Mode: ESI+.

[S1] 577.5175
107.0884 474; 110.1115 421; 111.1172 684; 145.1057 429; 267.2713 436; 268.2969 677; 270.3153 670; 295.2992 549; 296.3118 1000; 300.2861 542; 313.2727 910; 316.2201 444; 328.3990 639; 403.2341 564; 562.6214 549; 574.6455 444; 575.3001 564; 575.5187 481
Best ion formula, uncertain: C37H69O4+. Much of the strong signal is not assigned to this ion. Eluted at 8.1 min.

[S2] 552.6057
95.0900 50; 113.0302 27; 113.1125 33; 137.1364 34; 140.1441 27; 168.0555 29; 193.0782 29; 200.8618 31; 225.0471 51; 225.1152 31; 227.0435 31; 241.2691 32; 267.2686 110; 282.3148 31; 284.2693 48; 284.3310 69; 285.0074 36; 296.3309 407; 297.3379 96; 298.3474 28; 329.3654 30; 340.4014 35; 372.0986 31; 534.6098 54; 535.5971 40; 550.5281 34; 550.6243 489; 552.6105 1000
Best ion formula, uncertain: C37H78NO+. A better scan would help confirm this. Eluted at 7.9 min.

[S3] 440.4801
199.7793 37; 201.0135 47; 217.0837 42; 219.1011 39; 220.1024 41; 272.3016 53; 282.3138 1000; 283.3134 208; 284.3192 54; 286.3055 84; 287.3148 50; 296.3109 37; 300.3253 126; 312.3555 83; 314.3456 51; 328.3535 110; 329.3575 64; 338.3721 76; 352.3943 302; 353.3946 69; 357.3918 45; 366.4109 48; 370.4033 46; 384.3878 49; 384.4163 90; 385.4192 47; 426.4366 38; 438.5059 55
Ion formula C29H62NO+; adduct and structure open. A better scan would help confirm this. Eluted at 10.5 min.

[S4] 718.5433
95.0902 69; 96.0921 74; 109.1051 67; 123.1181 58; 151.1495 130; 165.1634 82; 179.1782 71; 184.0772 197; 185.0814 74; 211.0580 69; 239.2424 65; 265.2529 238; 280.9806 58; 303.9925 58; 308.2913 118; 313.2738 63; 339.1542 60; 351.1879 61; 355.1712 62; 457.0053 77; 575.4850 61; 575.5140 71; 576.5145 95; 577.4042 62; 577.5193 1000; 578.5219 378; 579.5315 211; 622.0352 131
Fragments with one fitting formula: 151.1495 C11H19+, 123.1181 C9H15+. Eluted at 6.2 min.

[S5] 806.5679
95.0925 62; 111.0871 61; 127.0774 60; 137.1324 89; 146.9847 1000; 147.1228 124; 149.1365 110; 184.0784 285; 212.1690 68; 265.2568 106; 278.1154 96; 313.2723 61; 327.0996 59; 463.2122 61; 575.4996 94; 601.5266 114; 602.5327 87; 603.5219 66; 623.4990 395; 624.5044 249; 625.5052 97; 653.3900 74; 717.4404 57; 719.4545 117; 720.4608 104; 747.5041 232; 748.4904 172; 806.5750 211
Likely the lipid PC 38:6 (C46H80NO8P, [M+H]+). Confidence 0.75. Eluted at 6.9 min.
Fragment ions: 806.5750 C46H81NO8P+ (precursor) | 748.4904 C42H71NO8P+ (loss of C4H10) | 747.5041 C43H72O8P+ (loss of C3H9N) | 720.4608 C40H67NO8P+ (loss of C6H14) | 624.5044 C40H66NO4+ (loss of C6H15O4P) | 327.0996 C15H20O6P+ | 278.1154 C11H21NO5P+ | 146.9847 C4H4O4P+ | 137.1324 C10H17+

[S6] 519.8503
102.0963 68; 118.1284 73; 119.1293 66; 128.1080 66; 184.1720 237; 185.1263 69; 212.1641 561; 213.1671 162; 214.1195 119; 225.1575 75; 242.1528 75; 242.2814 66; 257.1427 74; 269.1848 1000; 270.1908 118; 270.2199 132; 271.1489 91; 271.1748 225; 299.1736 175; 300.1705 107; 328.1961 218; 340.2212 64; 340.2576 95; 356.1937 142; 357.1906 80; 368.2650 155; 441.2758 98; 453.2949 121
Fragments with one fitting formula: 128.1080 C7H14NO+, 119.1293 C4H15N4+. Eluted at 6.3 min.

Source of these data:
Acquired on: maXis
Study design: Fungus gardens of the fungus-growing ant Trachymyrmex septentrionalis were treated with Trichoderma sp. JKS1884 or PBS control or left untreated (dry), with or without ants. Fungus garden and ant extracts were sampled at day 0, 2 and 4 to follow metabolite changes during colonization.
Run type: blank
Data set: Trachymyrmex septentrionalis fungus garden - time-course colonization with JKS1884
